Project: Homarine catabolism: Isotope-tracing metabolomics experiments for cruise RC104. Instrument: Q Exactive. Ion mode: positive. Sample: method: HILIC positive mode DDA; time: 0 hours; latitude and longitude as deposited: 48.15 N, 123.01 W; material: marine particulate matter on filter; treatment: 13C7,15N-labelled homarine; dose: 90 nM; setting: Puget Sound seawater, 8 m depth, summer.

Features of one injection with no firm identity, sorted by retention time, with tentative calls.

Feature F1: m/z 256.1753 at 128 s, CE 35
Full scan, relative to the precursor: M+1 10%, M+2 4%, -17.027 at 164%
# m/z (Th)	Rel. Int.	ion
239.1488	999	C10H23O6+
89.0602	866	C4H9O2+ (*CCOCCO)
133.0860	558	C6H13O3+ (*CCOCCOCCO)
108.0809	156
149.0235	141
177.1120	86	C8H17O4+ (*CCOCCOCCOCCO)
88.0763	83
151.0964	72	C6H15O4+ (*OCCOCCOCCO)
114.0917	45
107.0706	43	C4H11O3+ (*OCCOCCO)
238.0864	41
Interpretation: Likely pentaethylene glycol, OCCOCCOCCOCCOCCO (C10H22O6, [M+NH4]+). Likely class: Organooxygen compounds. (p = 0.88).
Chance of each structure for C10H22O6 [M+NH4]+: 0.88 pentaethylene glycol, OCCOCCOCCOCCOCCO; 0.12 not listed

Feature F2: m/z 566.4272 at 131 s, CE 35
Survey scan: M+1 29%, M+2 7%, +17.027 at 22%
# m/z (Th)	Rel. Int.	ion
566.4271	999	precursor
114.0916	514	C6H12NO+
209.1648	277	C12H21N2O+
548.4169	248	C30H54N5O4+
322.2486	153
96.0812	146	C6H10N+
435.3327	119
228.1593	115	C12H22NO3+
113.1076	79	C6H13N2+
226.1913	76	C12H24N3O+
339.2752	50
227.1753	44	C12H23N2O2+
341.2432	36
453.3432	34
Interpretation: Tentatively O=C1CCCCCNC(=O)CCCCCNC(=O)CCCCCNC(=O)CCCCCNC(=O)CCCCCN1 (C30H55N5O5, [M+H]+). (p = 0.58).
Chance of each structure for C30H55N5O5 [M+H]+: 0.58 O=C1CCCCCNC(=O)CCCCCNC(=O)CCCCCNC(=O)CCCCCNC(=O)CCCCCN1; 0.42 not listed

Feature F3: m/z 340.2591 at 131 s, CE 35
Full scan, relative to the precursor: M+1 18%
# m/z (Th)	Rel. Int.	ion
340.2591	999	precursor
322.2485	555
114.0916	459	C6H12NO+
209.1647	288	C12H21N2O+
96.0812	229	C6H10N+
100.1125	115	C6H14N+
227.1751	111	C12H23N2O2+
113.1076	99	C6H13N2+
213.1960	68	C12H25N2O+
69.0706	67	C5H9+
226.1912	58	C12H24N3O+
331.2541	39
196.1696	29	C12H22NO+
Interpretation: Likely formula C18H33N3O3 ([M+H]+, ion C18H34N3O3+). (p = 0.77).
Chance of each structure for C18H33N3O3 [M+H]+: 0.23 O=C1CCCCCNC(=O)CCCCCNC(=O)CCCCCN1; 0.13 O=C1CCCCCNC(=O)CCCCC(=O)NCCCCCCN1 (in silico); 0.64 not listed

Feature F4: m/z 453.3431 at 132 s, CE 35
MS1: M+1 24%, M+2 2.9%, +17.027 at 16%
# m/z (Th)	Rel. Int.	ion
453.3431	999	precursor
435.3326	297
209.1648	255	C12H21N2O+
114.0916	214	C6H12NO+
100.1125	189	C6H14N+
322.2487	109
210.1488	98	C12H20NO2+
226.1912	84	C12H24N3O+
96.0812	80	C6H10N+
182.1539	57	C11H20NO+
228.1594	49	C12H22NO3+
113.1076	48	C6H13N2+
227.1752	39	C12H23N2O2+
336.2277	36
Interpretation: Composition C24H45N4O4+; not identified further. Likely class: Lactams. (p = 0.99)

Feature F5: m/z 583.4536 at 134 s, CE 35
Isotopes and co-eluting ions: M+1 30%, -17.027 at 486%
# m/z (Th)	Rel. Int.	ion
114.0916	999	C6H12NO+
566.4281	275	C30H56N5O5+
228.1593	264	C12H22NO3+
565.3945	263
341.2429	133	C16H31N5O3+•
96.0811	128	C6H10N+
209.1653	103	C12H21N2O+
322.2493	79	C18H32N3O2+
227.1755	74	C12H23N2O2+
115.0950	72
113.1076	64	C6H13N2+
340.2596	60	C18H34N3O3+
208.1337	55	C12H18NO2+
222.2345	52
Interpretation: Tentatively O=C1CCCCCNC(=O)CCCCCNC(=O)CCCCCNC(=O)CCCCCNC(=O)CCCCCN1 (C30H55N5O5, [M+NH4]+). (p = 0.63).
Chance of each structure for C30H55N5O5 [M+NH4]+: 0.63 O=C1CCCCCNC(=O)CCCCCNC(=O)CCCCCNC(=O)CCCCCNC(=O)CCCCCN1; 0.37 not listed

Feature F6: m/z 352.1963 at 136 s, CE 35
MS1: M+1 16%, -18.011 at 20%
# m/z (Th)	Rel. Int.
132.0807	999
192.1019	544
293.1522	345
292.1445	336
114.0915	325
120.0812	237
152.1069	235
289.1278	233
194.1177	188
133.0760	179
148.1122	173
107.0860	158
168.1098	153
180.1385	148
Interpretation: By mass alone: 152.1069 C9H14NO+, 148.1122 C10H14N+, 133.0760 C8H9N2+, 132.0807 C9H10N+, 120.0812 C8H10N+, 114.0915 C6H12NO+, 107.0860 C8H11+.

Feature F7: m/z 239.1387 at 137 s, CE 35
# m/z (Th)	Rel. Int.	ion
239.1384	999	precursor
193.1336	894	C11H17N2O+
89.0602	838
133.0860	385
221.1283	215	C12H17N2O2+
165.1386	191	C10H17N2+
212.1281	168	C11H18NO3+
56.0503	161	C3H6N+
176.1070	158	C11H14NO+
148.1122	101	C10H14N+
166.1228	80	C10H16NO+
164.1069	72	C10H14NO+
194.1175	59	C11H16NO2+
110.0604	53	C6H8NO+
Interpretation: Ion formula probably C12H19N2O3+. (p = 0.81) The spectrum may be mixed.

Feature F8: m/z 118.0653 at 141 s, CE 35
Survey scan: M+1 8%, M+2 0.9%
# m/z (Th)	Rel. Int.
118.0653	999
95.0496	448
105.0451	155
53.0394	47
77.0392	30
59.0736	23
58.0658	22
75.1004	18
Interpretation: Ion formula probably C8H8N+.

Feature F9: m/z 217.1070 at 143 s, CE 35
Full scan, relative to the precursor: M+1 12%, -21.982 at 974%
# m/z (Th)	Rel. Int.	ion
155.0703	999	C8H11O3+
217.1070	815	precursor
173.0809	771	C8H13O4+
111.0444	586	C6H7O2+
129.0548	284	C6H9O3+
83.0498	284	C5H7O+
101.0602	175	C5H9O2+
89.0603	138	C4H9O2+
55.0550	94	C4H7+
199.0966	89	C10H15O4+
127.0756	78	C7H11O2+
87.0447	40	C4H7O2+
Interpretation: Tentatively Lactone G (AA-DEG), O=C1CCCCC(=O)OCCOCCO1 (C10H16O5, [M+H]+). (p = 0.62).
Chance of each structure for C10H16O5 [M+H]+: 0.62 Lactone G (AA-DEG), O=C1CCCCC(=O)OCCOCCO1; 0.38 not listed

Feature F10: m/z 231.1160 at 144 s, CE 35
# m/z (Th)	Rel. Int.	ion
114.0916	999	C6H12NO+
131.1180	290	C6H15N2O+
213.1597	249
214.1438	179
86.0971	42	C5H12N+
72.0815	41	C4H10N+
Interpretation: Likely formula C10H15NO2S ([M+NH4]+, ion C10H19N2O2S+). (p = 0.78) The spectrum may be mixed.

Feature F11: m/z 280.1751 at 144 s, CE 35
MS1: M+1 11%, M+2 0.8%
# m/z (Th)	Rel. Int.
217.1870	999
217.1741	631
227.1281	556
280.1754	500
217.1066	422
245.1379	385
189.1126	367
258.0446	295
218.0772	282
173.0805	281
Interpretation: Ion formula probably C12H26NO6+. A better scan would help confirm this.

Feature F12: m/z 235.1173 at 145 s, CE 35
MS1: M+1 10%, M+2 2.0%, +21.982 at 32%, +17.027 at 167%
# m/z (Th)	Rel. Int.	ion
173.0809	999	C8H13O4+
217.1070	647	C10H17O5+
111.0444	553	C6H7O2+
155.0703	418	C8H11O3+
101.0601	356	C5H9O2+
129.0548	233	C6H9O3+
83.0498	175	C5H7O+
55.0550	111	C4H7+
89.0602	94	C4H9O2+
147.0651	92	C6H11O4+
123.0443	85	C7H7O2+
107.0706	60	C4H11O3+
199.0968	55	C10H15O4+
Interpretation: Tentatively 6-[2-(2-hydroxyethoxy)ethoxy]-6-oxohexanoic acid, O=C(O)CCCCC(=O)OCCOCCO (C10H18O6, [M+H]+). Likely class: Hydroxy acids and derivatives. (p = 0.53).
Chance of each structure for C10H18O6 [M+H]+: 0.53 6-[2-(2-hydroxyethoxy)ethoxy]-6-oxohexanoic acid, O=C(O)CCCCC(=O)OCCOCCO; 0.18 bis(2-hydroxyethyl) hexanedioate, O=C(CCCCC(=O)OCCO)OCCO; 0.29 not listed

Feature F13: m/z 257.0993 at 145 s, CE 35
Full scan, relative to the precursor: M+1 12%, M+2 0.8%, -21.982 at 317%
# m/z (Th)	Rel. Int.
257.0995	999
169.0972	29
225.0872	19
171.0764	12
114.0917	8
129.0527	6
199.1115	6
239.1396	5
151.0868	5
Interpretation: Ion formula probably C10H18NaO6+.

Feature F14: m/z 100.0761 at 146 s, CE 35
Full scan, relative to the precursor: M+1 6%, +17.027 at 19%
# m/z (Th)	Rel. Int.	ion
100.0761	999	precursor
83.0497	140	C5H7O+
82.0658	123	C5H8N+
72.0451	40	C3H6NO+
57.0706	40	C4H9+
55.0550	38	C4H7+
83.0862	18
56.0502	17	C3H6N+
58.0295	14	C2H4NO+
72.0814	11	C4H10N+
69.0342	9	C4H5O+
55.0186	9	C3H3O+
70.0658	7	C4H8N+
58.0659	7	C3H8N+
Interpretation: Likely formula C5H9NO ([M+H]+, ion C5H10NO+). (p = 0.84).
Chance of each structure for C5H9NO [M+H]+: 0.16 Butyl isocyanate, CCCCN=C=O; 0.07 4-ethylazetidin-2-one, CCC1CC(=O)N1; 0.77 not listed

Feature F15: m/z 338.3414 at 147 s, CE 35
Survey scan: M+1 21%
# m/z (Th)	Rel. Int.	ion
338.3412	999	precursor
69.0706	337	C5H9+
83.0861	328	C6H11+
97.1016	277	C7H13+
321.3149	257
99.0444	255
57.0706	193	C4H9+
95.0860	193	C7H11+
114.0916	187	C6H12NO+
81.0705	177	C6H9+
71.0862	169	C5H11+
303.3042	168
111.1171	127	C8H15+
135.1169	126	C10H15+
Interpretation: Likely the lipid FA 22:1 amide (C22H43NO, [M+H]+). (p = 0.84)

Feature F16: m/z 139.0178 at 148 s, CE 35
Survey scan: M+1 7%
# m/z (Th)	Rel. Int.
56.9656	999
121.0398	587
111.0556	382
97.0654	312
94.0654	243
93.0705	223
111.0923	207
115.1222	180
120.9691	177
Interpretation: Probably not a sample metabolite as such: calcium adduct ion, CaC4H7N2O+. A better scan would help confirm this. (p = 0.90)

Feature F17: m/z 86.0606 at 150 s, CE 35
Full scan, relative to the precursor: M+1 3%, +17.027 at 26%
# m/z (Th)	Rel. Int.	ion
86.0606	999	precursor
68.0502	69	C4H6N+
69.0342	62	C4H5O+
57.0343	57	C3H5O+
58.0659	54	C3H8N+
55.0186	45	C3H3O+
69.0580	30
69.0706	28
Interpretation: Likely formula C4H7NO ([M+H]+, ion C4H8NO+). (p = 0.89).
Chance of each structure for C4H7NO [M+H]+: 0.10 Methacrylamide, C=C(C)C(N)=O; 0.04 2-(aminomethyl)prop-2-enal, C=C(C=O)CN; 0.04 cyclopropanecarboxamide, NC(=O)C1CC1; 0.04 3-ethenyloxiran-2-amine, C=CC1OC1N; 0.78 not listed

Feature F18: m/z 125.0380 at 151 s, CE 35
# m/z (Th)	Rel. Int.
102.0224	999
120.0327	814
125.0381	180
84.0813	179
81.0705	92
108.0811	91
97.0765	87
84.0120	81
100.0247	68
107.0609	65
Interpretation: No annotation. The spectrum may be mixed.

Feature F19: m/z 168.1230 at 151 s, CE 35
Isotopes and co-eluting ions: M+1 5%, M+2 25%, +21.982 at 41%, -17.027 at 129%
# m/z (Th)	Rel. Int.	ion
89.0603	999	C4H9O2+ (*CCOCCO)
151.0967	599	C6H15O4+
145.0096	329
163.0202	279
144.9695	111
145.0280	111
150.0912	110
150.0547	103
107.0705	95	C4H11O3+ (*OCCOCCO)
121.9936	86
146.9610	81
123.0114	80
141.0219	78
95.0607	77
Interpretation: Likely Triethylene glycol, OCCOCCOCCO (C6H14O4, [M+NH4]+). Likely class: Organooxygen compounds. (p = 0.74).
Chance of each structure for C6H14O4 [M+NH4]+: 0.74 Triethylene glycol, OCCOCCOCCO; 0.26 not listed

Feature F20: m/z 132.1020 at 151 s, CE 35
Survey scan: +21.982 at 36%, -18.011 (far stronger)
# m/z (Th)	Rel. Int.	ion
132.1021	999	precursor
114.0552	879
70.0658	620	C4H8N+
60.0452	540	C2H6NO+
114.0914	260	C6H12NO+
73.0654	202	C4H9O+
86.0969	108	C5H12N+
78.9560	82
75.8888	78
65.8988	72
65.9245	69
107.9205	69
Interpretation: Likely formula C6H13NO2 ([M+H]+, ion C6H14NO2+). (p = 0.86)

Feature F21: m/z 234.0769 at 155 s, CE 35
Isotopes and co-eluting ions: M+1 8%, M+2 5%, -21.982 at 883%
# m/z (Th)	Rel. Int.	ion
234.0772	999	precursor
144.9931	734	C3H6NaO3S+
112.0737	197	C4H11NNaO+
178.1229	65
219.0629	39
210.8989	37
163.0036	37	C3H8NaO4S+
187.8829	35
186.0197	30
Interpretation: Tentatively C[N+](C)(CCO)CCCS(=O)(=O)[O-] (C7H17NO4S, [M+Na]+). Likely class: Organic sulfonic acids and derivatives. (p = 0.54).
Chance of each structure for C7H17NO4S [M+Na]+: 0.54 C[N+](C)(CCO)CCCS(=O)(=O)[O-]; 0.46 not listed

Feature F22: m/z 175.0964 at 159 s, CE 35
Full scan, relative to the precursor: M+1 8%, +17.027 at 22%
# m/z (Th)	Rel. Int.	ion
87.0447	999	C4H7O2+
59.0499	66	C3H7O+
160.0998	45
Interpretation: Likely formula C8H14O4 ([M+H]+, ion C8H15O4+). (p = 0.88)

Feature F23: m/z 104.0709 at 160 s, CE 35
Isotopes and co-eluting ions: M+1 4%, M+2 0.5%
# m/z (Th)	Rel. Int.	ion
86.0606	999	C4H8NO+
104.0710	810	precursor
57.0343	242	C3H5O+
58.0659	119	C3H8N+
62.9298	69
Interpretation: Likely 3-aminoisobutanoic acid, CC(CN)C(=O)O (C4H9NO2, [M+H]+). (p = 0.80).
Chance of each structure for C4H9NO2 [M+H]+: 0.80 3-aminoisobutanoic acid, CC(CN)C(=O)O; 0.20 not listed

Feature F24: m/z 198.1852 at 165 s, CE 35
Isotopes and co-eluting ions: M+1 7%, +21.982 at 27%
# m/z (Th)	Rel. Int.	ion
198.1854	999	precursor
69.0706	34	C5H9+
83.0862	32	C6H11+
152.1072	24
180.1022	23
170.1541	22	C10H20NO+
95.0608	20
86.0606	20	C4H8NO+
135.1171	17	C10H15+
97.1018	16	C7H13+
162.9407	14
124.1374	12
Interpretation: Tentatively Azacyclotridecan-2-one, O=C1CCCCCCCCCCCN1 (C12H23NO, [M+H]+). (p = 0.52).
Chance of each structure for C12H23NO [M+H]+: 0.52 Azacyclotridecan-2-one, O=C1CCCCCCCCCCCN1; 0.11 4-(2,2,3-trimethylcyclopentyl)butanamide, CC1CCC(CCCC(N)=O)C1(C)C; 0.04 1-ethyl-5-hexylpyrrolidin-2-one, CCCCCCC1CCC(=O)N1CC; 0.33 not listed

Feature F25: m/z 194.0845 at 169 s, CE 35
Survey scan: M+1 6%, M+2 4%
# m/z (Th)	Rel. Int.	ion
194.0847	999	precursor
72.0815	679	C4H10N+
123.0113	207	C3H7O3S+
147.0805	144
135.0442	128
71.0737	67
152.1072	66
141.0217	52
58.0659	35	C3H8N+
59.0499	27	C3H7O+
Interpretation: Ion formula probably C7H16NO3S+. (p = 0.77)

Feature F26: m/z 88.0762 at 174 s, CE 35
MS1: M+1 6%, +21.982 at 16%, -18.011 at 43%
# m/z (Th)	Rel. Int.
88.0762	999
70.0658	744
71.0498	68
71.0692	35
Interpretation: Mass differences fit H2O to 70.0658. By mass alone: 71.0498 C4H7O+, 70.0658 C4H8N+.

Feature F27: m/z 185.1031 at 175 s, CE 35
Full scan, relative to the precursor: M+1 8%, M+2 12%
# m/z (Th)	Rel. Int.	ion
99.0558	999	C4H7N2O+
144.9274	72
73.0290	70	C3H5O2+
109.1012	42
Interpretation: Composition C7H13N4O2+; not identified further. A better scan would help confirm this. (p = 0.95)

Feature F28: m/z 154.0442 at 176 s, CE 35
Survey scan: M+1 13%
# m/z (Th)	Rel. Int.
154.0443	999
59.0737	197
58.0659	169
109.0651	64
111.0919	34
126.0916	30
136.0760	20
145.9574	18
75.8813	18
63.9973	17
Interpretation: By mass alone: 109.0651 C7H9O+.

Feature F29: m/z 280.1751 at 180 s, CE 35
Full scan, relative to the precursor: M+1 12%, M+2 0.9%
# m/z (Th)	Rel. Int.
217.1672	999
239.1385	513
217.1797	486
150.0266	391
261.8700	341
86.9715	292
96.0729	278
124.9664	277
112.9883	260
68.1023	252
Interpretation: Ion formula probably C12H26NO6+.
